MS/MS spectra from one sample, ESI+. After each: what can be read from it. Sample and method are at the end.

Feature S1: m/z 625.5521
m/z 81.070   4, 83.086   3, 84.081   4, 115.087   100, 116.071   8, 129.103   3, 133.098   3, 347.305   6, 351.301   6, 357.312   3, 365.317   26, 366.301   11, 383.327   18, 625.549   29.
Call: Ion C37H73N2O5+, likely [M+H]+ of C37H72N2O5; structure open. Retention 0.6 min.
Chance of each structure for C37H72N2O5 [M+H]+: Ornithine-containing lipid, CC(C)CCCCCCCCCCCC(=O)OC(CCCCCCCCCCCC(C)C)CC(=O)NC(CCCN)C(=O)O 14%; CCCCCCCCCCCCCCCC(=O)OC(CCCCCCCC)CCCCCCC(=O)NC(CCCN)C(=O)O 4%; not listed 82%

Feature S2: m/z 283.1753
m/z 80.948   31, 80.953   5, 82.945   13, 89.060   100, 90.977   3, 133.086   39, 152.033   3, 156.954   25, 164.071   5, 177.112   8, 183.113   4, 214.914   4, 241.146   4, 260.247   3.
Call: [M+H]+ of C12H26O7; best candidate, uncertain: Hexaethylene glycol, OCCOCCOCCOCCOCCOCCO. A better scan would help confirm this. Retention 0.7 min.
Chance of each structure for C12H26O7 [M+H]+: Hexaethylene glycol, OCCOCCOCCOCCOCCOCCO 54%; not listed 46%

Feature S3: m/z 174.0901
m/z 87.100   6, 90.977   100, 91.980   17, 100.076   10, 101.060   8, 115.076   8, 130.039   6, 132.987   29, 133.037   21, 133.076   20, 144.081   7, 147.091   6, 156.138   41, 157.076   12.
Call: By mass alone: 133.076 C8H9N2+, 101.060 C5H9O2+, 100.076 C5H10NO+. Retention 0.7 min.

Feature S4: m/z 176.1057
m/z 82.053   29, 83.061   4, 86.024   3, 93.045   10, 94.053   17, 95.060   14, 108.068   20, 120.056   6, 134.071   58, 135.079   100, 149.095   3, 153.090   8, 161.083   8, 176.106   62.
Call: By mass alone: 161.083 C8H9N4+, 134.071 C7H8N3+, 120.056 C6H6N3+. Retention 0.4 min.

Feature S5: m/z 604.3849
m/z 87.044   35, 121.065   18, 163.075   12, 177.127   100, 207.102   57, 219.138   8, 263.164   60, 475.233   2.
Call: Assigned ions: 263.164 C16H23O3+, 207.102 C12H15O3+, 177.127 C12H17O+, 87.044 C4H7O2+. Likely Cc1cc(CCC(=O)OCCOCCOCCOC(=O)CCc2cc(C)c(O)c(C(C)(C)C)c2)cc(C(C)(C)C)c1O (C34H50O8, [M+NH4]+). Retention 0.5 min.
Chance of each structure for C34H50O8 [M+NH4]+: Cc1cc(CCC(=O)OCCOCCOCCOC(=O)CCc2cc(C)c(O)c(C(C)(C)C)c2)cc(C(C)(C)C)c1O 85%; not listed 15%

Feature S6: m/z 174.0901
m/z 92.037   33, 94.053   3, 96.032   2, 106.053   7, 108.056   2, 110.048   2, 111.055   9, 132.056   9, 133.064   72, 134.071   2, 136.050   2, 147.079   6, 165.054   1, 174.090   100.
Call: By mass alone: 132.056 C7H6N3+. Retention 0.6 min.

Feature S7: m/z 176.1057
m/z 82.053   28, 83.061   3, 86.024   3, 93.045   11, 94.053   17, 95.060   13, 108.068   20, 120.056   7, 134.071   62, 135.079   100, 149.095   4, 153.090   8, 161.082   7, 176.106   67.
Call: By mass alone: 161.082 C8H9N4+, 134.071 C7H8N3+, 120.056 C6H6N3+. Retention 0.3 min.

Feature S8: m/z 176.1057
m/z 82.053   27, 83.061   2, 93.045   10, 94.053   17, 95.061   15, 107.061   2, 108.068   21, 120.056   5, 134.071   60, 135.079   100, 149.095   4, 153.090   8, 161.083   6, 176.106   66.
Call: By mass alone: 161.083 C8H9N4+, 134.071 C7H8N3+, 120.056 C6H6N3+. Retention 0.2 min.

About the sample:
MS platform: Q Exactive
This injection: run type: blank
Data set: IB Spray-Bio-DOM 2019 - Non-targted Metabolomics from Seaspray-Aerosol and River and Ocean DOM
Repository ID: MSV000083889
